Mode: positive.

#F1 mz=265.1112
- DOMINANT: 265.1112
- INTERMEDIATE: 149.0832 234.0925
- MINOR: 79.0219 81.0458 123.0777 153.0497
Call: Tentative composition C12H17N4OS+. A better scan would help confirm this. Confidence 0.87. Observed at 202 s.
Peaks:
- 79.0219 = C2H7OS+
- 149.0832 = C9H11NO+•
- 234.0925 = C11H14N4S+•
- 265.1112 = C12H17N4OS+ (precursor)

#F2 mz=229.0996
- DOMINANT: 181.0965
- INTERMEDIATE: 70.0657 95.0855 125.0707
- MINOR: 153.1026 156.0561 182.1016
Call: [M+H]+ of C10H16N2O2S; a weak lead is cyclo(methionylpropyl), CSCCC1NC(=O)C2CCCN2C1=O or something close to it. Confidence 0.59. Observed at 202 s.
Chance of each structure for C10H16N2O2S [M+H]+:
- cyclo(methionylpropyl), CSCCC1NC(=O)C2CCCN2C1=O: 0.59
- something else: 0.41
Peaks:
- 70.0657 = C4H8N+
- 95.0855 = C7H11+
- 125.0707 = C6H9N2O+
- 153.1026 = C8H13N2O+ loss of C2H4OS
- 181.0965 = C9H13N2O2+ loss of CH4S

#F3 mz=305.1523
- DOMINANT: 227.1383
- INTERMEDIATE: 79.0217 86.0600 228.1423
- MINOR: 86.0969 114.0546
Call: Formula candidates: C13H25N2O4S+ (score 0.60, explains 96%). If right, neutral C13H24N2O4S, [M+H]+. Under C13H25N2O4S+: fragment formulas: 227.1383 C11H19N2O3+, 86.0600 C4H8NO+, 79.0217 C2H7OS+. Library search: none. Observed at 206 s.

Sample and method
Source: Streptomyces coelicolor
Mass spectrometer: ESI-qQTOF Impact II
Medium: A1 medium
Method: positive mode LC-MS/MS
Extract: ethyl acetate crude extract
Genotype: host without cluster
Strain: M1146
Dataset: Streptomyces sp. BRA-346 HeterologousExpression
